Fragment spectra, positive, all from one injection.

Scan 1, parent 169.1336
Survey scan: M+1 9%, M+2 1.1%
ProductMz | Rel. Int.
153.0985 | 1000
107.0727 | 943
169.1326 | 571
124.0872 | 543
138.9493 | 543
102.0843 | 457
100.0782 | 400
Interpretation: The ion is C9H17N2O+. A better scan would help confirm this. It comes off at 1396 s. Collision energy 15.

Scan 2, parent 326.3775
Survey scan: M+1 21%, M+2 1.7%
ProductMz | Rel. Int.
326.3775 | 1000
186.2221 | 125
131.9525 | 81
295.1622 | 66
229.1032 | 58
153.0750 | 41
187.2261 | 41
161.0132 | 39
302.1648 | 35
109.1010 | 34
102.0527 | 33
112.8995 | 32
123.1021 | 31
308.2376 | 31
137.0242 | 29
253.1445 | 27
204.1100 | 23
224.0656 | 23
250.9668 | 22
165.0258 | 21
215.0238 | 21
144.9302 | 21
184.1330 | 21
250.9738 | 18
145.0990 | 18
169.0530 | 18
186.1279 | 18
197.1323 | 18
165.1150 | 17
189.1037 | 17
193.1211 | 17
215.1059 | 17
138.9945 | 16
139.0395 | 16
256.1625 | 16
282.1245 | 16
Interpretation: Best ion formula, uncertain: C22H48N+. It comes off at 1412 s. Collision energy 15.

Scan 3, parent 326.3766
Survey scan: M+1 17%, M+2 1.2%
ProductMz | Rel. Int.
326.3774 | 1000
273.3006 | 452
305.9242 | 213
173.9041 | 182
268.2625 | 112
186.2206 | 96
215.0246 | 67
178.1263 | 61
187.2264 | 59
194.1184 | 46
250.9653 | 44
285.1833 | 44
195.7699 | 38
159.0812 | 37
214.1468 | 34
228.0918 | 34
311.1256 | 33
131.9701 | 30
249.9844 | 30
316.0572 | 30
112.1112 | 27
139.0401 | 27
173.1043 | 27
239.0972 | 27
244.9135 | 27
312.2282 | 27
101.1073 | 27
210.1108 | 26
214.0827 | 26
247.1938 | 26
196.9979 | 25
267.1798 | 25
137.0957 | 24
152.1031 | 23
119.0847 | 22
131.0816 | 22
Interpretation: Fragments with one fitting formula: 101.1073 C5H13N2+. It comes off at 1354 s. Collision energy 15.

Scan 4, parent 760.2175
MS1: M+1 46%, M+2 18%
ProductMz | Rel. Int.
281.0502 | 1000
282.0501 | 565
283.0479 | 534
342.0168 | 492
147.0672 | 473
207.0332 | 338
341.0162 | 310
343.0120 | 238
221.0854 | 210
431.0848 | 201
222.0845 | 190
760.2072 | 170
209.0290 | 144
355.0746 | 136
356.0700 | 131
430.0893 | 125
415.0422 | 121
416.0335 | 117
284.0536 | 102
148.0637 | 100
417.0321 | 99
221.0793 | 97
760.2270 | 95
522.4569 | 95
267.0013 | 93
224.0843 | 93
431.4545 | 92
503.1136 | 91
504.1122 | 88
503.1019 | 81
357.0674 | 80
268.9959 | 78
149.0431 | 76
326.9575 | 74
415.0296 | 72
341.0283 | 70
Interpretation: Likely siloxane background ion. (p = 0.95). It comes off at 1393 s. Collision energy 15.

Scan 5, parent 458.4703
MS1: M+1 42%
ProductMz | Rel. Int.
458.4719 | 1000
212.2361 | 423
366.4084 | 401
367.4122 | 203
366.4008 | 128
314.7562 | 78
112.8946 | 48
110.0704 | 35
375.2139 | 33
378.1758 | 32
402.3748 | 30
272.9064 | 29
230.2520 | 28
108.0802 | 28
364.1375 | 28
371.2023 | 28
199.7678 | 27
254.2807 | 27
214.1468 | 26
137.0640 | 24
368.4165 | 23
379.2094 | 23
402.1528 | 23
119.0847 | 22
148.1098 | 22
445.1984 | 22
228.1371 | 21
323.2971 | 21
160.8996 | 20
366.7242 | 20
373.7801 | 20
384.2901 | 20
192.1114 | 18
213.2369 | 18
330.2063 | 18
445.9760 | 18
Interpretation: Ion C32H60N+, likely [M]+ of C32H60N; structure open. It comes off at 1334 s. Collision energy 15.

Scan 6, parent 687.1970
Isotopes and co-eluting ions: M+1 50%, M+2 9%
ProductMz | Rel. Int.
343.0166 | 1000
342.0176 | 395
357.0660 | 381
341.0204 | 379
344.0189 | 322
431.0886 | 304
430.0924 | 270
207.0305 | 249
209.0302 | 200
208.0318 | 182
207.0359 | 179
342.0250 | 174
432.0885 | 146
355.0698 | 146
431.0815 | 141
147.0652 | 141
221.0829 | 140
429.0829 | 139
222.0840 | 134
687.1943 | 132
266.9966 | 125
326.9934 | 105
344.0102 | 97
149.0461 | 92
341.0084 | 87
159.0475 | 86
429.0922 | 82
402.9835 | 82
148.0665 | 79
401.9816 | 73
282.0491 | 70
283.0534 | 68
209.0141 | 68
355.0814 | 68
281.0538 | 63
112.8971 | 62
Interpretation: Likely siloxane background ion. A better scan would help confirm this. (p = 0.93). It comes off at 1407 s. Collision energy 15.

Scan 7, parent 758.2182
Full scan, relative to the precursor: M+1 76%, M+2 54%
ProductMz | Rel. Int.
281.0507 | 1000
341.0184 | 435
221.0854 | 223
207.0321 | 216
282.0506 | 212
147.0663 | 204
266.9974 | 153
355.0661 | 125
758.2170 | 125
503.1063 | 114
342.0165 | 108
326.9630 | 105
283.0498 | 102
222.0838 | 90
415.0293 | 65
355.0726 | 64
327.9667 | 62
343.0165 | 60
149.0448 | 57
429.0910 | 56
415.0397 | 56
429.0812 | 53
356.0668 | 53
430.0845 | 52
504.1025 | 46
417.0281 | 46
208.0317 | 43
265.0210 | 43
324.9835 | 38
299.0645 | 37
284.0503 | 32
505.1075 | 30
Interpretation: Fragments with one fitting formula: 149.0448 C5H9O5+, 147.0663 C7H7N4+. It comes off at 1332 s. Collision energy 15.

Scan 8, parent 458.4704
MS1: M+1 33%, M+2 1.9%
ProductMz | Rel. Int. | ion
458.4720 | 1000 | C32H60N+ precursor
366.4088 | 828 | C25H52N+ (C7H8 lost)
212.2377 | 245 | C14H30N+
198.2203 | 178 | 
367.4107 | 137 | 
368.4072 | 99 | 
384.9515 | 91 | 
212.2297 | 70 | 
282.2744 | 59 | 
234.1232 | 50 | 
368.1306 | 50 | 
147.0817 | 47 | 
303.7338 | 47 | 
212.0513 | 43 | 
286.1437 | 41 | 
221.1341 | 40 | 
269.0895 | 37 | 
302.7481 | 37 | 
237.1248 | 36 | 
401.3306 | 36 | 
136.1198 | 34 | 
134.0941 | 33 | 
240.2739 | 33 | 
182.1152 | 33 | 
252.0273 | 32 | 
287.2499 | 32 | 
440.3332 | 32 | 
211.1547 | 29 | 
434.2318 | 29 | 
318.1765 | 28 | 
344.2972 | 28 | 
382.2712 | 28 | 
413.3886 | 28 | 
417.3930 | 28 | 
221.2107 | 26 | 
335.0013 | 26 | 
Interpretation: Ion C32H60N+, likely [M]+ of C32H60N; structure open. Likely class: Benzene and substituted derivatives. (p = 0.74). It comes off at 1371 s. Collision energy 15.
Possible structures for C32H60N [M]+ (probability): benzyl-didodecyl-methylazanium, CCCCCCCCCCCC[N+](C)(CCCCCCCCCCCC)Cc1ccccc1 (0.45); benzyl-propyl-di(undecyl)azanium, CCCCCCCCCCC[N+](CCC)(CCCCCCCCCCC)Cc1ccccc1 (0.04); other (0.51)

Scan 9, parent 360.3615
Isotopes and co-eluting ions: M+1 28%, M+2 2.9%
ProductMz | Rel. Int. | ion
360.3615 | 1000 | C25H46N+ precursor
268.3000 | 691 | C18H38N+ (C7H8 lost)
269.3034 | 162 | 
155.0935 | 83 | 
184.2024 | 43 | 
357.1939 | 36 | 
356.3432 | 34 | 
186.8977 | 33 | 
209.9612 | 31 | 
233.8369 | 31 | 
332.0736 | 29 | 
104.0601 | 28 | 
135.9566 | 25 | 
218.1443 | 25 | 
232.1888 | 24 | 
147.8756 | 22 | 
173.9540 | 22 | 
218.9673 | 22 | 
298.3552 | 22 | 
242.2734 | 21 | 
181.8942 | 21 | 
Interpretation: Tentatively Cetalkonium, CCCCCCCCCCCCCCCC[N+](C)(C)Cc1ccccc1 or a related isomer (C25H46N, [M]+). Likely class: Benzene and substituted derivatives. (p = 0.62). It comes off at 1406 s. Collision energy 15.
Possible structures for C25H46N [M]+ (probability): Cetalkonium, CCCCCCCCCCCCCCCC[N+](C)(C)Cc1ccccc1 (0.62); benzyl-diethyl-tetradecylazanium, CCCCCCCCCCCCCC[N+](CC)(CC)Cc1ccccc1 (0.04); other (0.34)

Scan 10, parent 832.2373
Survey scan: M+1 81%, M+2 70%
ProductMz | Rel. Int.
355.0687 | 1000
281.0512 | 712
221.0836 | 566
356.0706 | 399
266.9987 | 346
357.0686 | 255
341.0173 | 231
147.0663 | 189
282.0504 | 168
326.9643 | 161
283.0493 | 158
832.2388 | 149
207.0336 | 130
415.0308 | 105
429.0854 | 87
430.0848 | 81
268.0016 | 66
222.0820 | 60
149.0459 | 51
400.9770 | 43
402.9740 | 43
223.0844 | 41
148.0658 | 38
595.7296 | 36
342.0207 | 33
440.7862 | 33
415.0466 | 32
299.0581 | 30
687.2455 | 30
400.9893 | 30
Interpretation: Fragments with one fitting formula: 149.0459 C6H5N4O+, 147.0663 C7H7N4+. It comes off at 1328 s. Collision energy 15.

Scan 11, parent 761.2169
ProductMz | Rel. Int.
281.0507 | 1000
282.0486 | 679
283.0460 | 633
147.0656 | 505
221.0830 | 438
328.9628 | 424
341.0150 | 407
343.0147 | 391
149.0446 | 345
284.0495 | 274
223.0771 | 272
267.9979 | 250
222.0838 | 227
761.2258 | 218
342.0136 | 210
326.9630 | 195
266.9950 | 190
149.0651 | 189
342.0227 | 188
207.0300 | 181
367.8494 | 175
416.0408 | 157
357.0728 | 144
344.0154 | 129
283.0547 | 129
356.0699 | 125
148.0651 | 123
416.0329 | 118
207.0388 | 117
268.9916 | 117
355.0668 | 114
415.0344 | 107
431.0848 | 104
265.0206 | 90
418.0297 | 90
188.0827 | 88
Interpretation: Fragments with one fitting formula: 149.0446 C5H9O5+, 147.0656 C6H11O4+. The spectrum may be mixed. It comes off at 1400 s. Collision energy 15.

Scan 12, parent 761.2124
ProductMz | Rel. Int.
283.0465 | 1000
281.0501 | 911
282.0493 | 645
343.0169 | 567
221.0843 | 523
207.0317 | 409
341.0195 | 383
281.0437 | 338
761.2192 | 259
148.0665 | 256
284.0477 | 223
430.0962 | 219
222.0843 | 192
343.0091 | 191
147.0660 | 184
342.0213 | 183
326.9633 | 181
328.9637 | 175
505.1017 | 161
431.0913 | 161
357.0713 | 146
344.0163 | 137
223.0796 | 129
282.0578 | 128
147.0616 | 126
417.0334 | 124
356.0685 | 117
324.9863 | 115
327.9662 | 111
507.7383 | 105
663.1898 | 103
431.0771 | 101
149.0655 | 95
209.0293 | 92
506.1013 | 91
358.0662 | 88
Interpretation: Fragments with one fitting formula: 147.0660 C7H7N4+. The spectrum may be mixed. It comes off at 1379 s. Collision energy 15.

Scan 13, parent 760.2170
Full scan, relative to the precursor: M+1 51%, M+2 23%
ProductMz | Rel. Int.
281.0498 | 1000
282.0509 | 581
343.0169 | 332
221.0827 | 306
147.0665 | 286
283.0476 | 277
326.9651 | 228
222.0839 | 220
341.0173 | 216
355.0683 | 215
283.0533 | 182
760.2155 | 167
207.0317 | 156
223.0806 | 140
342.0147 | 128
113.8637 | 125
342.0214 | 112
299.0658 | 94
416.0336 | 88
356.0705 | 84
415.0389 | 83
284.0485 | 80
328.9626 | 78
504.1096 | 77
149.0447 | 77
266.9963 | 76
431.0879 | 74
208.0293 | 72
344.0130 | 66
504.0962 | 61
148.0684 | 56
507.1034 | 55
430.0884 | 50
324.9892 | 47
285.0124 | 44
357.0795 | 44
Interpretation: Fragments with one fitting formula: 149.0447 C5H9O5+, 147.0665 C7H7N4+. It comes off at 1350 s. Collision energy 15.

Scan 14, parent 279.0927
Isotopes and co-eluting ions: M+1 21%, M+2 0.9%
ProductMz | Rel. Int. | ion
201.0462 | 1000 | C12H10OP+ (piece *P(=O)(c1ccccc1)c1ccccc1)
279.0935 | 413 | C18H16OP+ precursor
173.0508 | 128 | 
202.0507 | 122 | 
183.0366 | 83 | 
171.0366 | 53 | 
Interpretation: Likely Triphenylphosphine oxide, O=P(c1ccccc1)(c1ccccc1)c1ccccc1 (C18H15OP, [M+H]+). Likely class: Benzene and substituted derivatives. (p = 0.72). It comes off at 1399 s. Collision energy 15.
Possible structures for C18H15OP [M+H]+ (probability): Triphenylphosphine oxide, O=P(c1ccccc1)(c1ccccc1)c1ccccc1 (0.72); other (0.28)

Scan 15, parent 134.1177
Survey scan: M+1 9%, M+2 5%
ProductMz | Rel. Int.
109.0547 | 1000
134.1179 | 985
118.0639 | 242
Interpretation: Best ion formula, uncertain: C6H16NO2+. A better scan would help confirm this. Some main peaks are unassigned, so the spectrum may be mixed. It comes off at 1376 s. Collision energy 15.

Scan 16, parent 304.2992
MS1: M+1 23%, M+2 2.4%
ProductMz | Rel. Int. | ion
304.2991 | 1000 | C21H38N+ precursor
212.2382 | 686 | C14H30N+ (C7H8 lost)
212.2340 | 432 | 
213.2373 | 142 | 
262.1798 | 64 | 
205.1355 | 39 | 
272.1668 | 37 | 
296.1330 | 34 | 
214.2439 | 31 | 
289.1435 | 30 | 
213.2461 | 27 | 
290.1829 | 23 | 
208.1267 | 22 | 
162.0898 | 21 | 
183.0026 | 21 | 
285.7448 | 21 | 
177.0781 | 21 | 
186.0896 | 21 | 
Interpretation: Tentatively Benzododecinium, CCCCCCCCCCCC[N+](C)(C)Cc1ccccc1 or a related isomer (C21H38N, [M]+). Likely class: Benzene and substituted derivatives. (p = 0.56). It comes off at 1401 s. Collision energy 15.
Possible structures for C21H38N [M]+ (probability): Benzododecinium, CCCCCCCCCCCC[N+](C)(C)Cc1ccccc1 (0.56); other (0.44)

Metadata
MS platform: Waters SYNAPT G2-S
